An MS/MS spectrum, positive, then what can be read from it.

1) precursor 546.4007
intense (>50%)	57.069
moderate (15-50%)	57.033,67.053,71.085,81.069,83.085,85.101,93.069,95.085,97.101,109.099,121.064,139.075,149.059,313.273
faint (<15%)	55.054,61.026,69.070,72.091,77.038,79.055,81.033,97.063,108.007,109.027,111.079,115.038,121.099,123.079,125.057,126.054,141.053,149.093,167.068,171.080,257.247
Small ions: 97.101 C7H13+, 95.085 C7H11+, 93.069 C7H9+, 85.101 C6H13+, 83.085 C6H11+, 71.085 C5H11+, 57.069 C4H9+, 57.033 C3H5O+. Eluted at 463 s.

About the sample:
Organism or sample type: Tunicata
Acquired on: 6545 Q-TOF LC/MS
Preparation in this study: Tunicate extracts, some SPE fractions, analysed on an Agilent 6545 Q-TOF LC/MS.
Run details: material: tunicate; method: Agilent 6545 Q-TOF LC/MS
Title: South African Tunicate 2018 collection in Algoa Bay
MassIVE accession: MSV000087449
